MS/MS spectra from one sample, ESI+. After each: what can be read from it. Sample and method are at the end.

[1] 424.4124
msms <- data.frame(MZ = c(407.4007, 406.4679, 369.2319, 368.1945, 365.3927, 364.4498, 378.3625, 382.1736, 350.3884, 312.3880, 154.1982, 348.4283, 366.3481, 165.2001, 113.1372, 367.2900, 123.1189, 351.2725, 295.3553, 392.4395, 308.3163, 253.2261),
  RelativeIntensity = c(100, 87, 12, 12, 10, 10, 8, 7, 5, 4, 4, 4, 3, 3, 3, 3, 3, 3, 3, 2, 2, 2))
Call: Best ion formula, uncertain: C27H54NO2+. A better scan would help confirm this. Much of the strong signal is not assigned to this ion. Retention time: 47.1 min.

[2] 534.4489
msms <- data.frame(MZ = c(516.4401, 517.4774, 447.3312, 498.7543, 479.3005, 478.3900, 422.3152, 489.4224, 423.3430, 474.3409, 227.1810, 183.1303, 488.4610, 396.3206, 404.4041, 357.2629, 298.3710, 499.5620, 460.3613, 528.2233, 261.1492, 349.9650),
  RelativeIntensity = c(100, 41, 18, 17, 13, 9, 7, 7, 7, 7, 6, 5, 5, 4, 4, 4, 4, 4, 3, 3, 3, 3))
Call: Best ion formula, uncertain: C33H60NO4+. (p = 0.83). Retention time: 45.5 min.
Annotated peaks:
516.4401 = C33H58NO3+ loss of H2O

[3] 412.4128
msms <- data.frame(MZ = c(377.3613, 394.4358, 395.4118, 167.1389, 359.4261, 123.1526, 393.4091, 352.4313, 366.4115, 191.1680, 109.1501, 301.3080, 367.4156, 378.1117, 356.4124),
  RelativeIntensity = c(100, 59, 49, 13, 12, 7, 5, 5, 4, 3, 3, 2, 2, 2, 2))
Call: Best ion formula, uncertain: C26H54NO2+. Much of the strong signal is not assigned to this ion. Retention time: 47.2 min.

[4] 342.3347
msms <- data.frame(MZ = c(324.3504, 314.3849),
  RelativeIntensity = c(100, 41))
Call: The ion is C21H44NO2+. A better scan would help confirm this. Retention time: 46.7 min.

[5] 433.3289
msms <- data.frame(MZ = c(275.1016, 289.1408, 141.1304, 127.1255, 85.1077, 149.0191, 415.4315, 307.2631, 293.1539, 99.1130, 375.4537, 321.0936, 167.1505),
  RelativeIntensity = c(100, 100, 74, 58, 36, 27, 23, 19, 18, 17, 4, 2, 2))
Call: The ion is C27H45O4+. A better scan would help confirm this. Much of the strong signal is not assigned to this ion. Retention time: 45.5 min.

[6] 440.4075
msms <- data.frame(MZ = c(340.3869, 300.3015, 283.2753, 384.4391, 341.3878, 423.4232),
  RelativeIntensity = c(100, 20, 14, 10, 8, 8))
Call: The ion is C27H54NO3+. A better scan would help confirm this. Much of the strong signal is not assigned to this ion. Retention time: 45.8 min.

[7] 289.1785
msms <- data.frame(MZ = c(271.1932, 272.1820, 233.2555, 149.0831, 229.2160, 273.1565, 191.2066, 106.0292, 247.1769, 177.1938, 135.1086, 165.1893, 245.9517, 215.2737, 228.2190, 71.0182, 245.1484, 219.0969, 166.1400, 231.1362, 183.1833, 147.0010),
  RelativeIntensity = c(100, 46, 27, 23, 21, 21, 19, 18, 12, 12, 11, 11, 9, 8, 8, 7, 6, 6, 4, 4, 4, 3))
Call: Best ion formula, uncertain: C18H25O3+. A better scan would help confirm this. Much of the strong signal is not assigned to this ion. Retention time: 45.9 min.

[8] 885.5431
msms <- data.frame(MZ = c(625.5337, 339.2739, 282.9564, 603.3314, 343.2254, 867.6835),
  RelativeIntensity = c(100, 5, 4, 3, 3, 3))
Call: C47H82O13P+; most likely C47H81O13P as [M+H]+. No structure assigned. Class: Glycerophospholipids. A better scan would help confirm this. (p = 0.89). Retention time: 47.6 min.
Annotated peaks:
625.5337 = C45H69O+

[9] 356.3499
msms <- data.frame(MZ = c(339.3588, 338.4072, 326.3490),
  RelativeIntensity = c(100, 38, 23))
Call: The ion is C22H46NO2+. Much of the strong signal is not assigned to this ion. Retention time: 46.3 min.

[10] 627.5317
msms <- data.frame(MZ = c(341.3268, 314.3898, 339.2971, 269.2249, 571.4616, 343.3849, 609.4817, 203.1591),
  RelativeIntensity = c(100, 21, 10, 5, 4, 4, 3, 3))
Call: The ion is C41H71O4+. A better scan would help confirm this. Much of the strong signal is not assigned to this ion. Retention time: 46.7 min.

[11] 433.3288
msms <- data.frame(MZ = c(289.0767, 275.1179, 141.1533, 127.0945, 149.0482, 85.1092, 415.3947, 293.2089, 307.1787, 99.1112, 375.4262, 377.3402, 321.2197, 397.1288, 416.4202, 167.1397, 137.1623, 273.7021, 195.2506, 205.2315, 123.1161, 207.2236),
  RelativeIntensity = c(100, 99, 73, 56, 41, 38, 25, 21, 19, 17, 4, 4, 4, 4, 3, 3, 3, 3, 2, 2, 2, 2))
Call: The ion is C27H45O4+. A better scan would help confirm this. Much of the strong signal is not assigned to this ion. Retention time: 46.6 min.

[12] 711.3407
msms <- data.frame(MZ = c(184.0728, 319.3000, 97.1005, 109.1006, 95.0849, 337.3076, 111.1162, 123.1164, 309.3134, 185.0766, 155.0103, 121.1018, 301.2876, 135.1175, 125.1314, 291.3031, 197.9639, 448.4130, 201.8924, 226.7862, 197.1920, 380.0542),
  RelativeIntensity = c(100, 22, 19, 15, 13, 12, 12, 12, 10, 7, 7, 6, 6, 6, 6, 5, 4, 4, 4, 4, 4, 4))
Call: Small ions: 125.1314 C9H17+, 123.1164 C9H15+, 111.1162 C8H15+, 109.1006 C8H13+, 97.1005 C7H13+, 95.0849 C7H11+. No formula scored well. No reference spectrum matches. Retention time: 45.3 min.

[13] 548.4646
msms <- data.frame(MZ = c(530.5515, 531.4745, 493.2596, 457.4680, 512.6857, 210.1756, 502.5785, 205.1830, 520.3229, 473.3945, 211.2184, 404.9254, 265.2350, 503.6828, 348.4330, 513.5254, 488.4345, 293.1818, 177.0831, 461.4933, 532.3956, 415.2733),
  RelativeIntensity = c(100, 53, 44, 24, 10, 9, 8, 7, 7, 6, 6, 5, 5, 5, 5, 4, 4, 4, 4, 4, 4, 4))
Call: Best ion formula, uncertain: C34H62NO4+. A better scan would help confirm this. Much of the strong signal is not assigned to this ion. Retention time: 47.4 min.

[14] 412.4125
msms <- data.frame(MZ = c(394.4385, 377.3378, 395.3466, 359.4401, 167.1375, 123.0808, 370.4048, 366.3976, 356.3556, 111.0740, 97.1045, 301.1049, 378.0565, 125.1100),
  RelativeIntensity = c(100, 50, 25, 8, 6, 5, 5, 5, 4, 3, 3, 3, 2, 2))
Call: Best ion formula, uncertain: C26H54NO2+. Much of the strong signal is not assigned to this ion. Retention time: 46.2 min.

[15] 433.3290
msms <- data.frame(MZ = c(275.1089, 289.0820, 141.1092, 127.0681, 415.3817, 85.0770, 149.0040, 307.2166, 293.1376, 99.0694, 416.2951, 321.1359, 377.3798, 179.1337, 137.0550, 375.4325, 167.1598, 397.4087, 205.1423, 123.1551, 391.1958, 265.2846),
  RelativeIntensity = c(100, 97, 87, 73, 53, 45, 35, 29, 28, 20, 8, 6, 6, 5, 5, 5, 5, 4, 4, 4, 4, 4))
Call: The ion is C27H45O4+. A better scan would help confirm this. Much of the strong signal is not assigned to this ion. Retention time: 47.7 min.

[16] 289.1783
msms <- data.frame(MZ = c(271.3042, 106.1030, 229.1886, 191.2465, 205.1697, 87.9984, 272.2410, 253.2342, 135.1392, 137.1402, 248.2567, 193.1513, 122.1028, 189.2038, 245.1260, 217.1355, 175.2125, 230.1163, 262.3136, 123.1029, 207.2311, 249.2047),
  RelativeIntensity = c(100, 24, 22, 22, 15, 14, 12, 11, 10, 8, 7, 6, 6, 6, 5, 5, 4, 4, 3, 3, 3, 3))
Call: Best ion formula, uncertain: C18H25O3+. A better scan would help confirm this. Much of the strong signal is not assigned to this ion. Retention time: 47.0 min.

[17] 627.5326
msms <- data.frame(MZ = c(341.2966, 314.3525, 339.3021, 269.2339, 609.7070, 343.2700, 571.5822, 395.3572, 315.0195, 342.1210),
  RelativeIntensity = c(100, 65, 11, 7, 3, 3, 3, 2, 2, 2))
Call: The ion is C41H71O4+. A better scan would help confirm this. Much of the strong signal is not assigned to this ion. Retention time: 45.4 min.

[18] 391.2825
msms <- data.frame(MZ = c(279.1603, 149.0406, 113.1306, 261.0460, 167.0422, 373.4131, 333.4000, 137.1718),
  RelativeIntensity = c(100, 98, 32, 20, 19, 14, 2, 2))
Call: Best ion formula, uncertain: C24H39O4+. Much of the strong signal is not assigned to this ion. Retention time: 47.4 min.

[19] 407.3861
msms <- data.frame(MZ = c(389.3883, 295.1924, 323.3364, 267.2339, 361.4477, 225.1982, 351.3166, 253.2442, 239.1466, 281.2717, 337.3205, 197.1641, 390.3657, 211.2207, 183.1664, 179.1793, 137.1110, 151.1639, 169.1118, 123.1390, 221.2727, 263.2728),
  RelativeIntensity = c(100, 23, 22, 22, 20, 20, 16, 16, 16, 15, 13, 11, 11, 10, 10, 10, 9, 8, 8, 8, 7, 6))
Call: The ion is C27H51O2+. A better scan would help confirm this. Much of the strong signal is not assigned to this ion. Retention time: 46.0 min.

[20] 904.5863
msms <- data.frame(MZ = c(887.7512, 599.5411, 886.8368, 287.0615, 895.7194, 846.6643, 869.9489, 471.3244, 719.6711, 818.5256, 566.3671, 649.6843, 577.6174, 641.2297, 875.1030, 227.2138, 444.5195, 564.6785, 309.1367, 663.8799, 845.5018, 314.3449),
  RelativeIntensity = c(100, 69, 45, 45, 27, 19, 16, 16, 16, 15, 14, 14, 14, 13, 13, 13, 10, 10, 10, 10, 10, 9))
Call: Best ion formula, uncertain: C47H87NO13P+. Much of the strong signal is not assigned to this ion. Retention time: 46.6 min.

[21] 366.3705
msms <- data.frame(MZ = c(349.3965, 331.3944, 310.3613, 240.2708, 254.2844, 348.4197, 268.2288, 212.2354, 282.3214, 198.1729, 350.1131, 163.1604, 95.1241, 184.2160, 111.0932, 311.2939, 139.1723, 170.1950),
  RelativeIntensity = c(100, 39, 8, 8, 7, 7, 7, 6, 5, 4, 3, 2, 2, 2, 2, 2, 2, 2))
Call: The ion is C24H48NO+. A better scan would help confirm this. Much of the strong signal is not assigned to this ion. Retention time: 46.1 min.

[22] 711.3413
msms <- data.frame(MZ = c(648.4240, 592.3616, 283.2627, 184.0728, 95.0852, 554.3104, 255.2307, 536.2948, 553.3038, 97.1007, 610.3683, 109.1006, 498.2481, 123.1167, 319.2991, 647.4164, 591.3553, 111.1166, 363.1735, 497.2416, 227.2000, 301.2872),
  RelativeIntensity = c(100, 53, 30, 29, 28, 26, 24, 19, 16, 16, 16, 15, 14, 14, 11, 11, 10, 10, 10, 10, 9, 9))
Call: Small ions: 123.1167 C9H15+, 111.1166 C8H15+, 109.1006 C8H13+, 97.1007 C7H13+, 95.0852 C7H11+. No formula scored well. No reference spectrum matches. Retention time: 46.6 min.

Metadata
Species: Homo sapiens
Acquired on: LTQ Orbitrap Velos
Study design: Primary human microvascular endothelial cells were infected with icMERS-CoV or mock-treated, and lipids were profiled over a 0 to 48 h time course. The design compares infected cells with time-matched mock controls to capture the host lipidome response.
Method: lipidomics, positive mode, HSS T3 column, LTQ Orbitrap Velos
Time: 0 h
Extract: MPLEx chloroform phase (lipids)
Material: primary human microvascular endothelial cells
Treatment: mock infection
Study: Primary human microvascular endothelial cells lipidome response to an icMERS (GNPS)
Keywords: omics, lipidomics, MERS-CoV
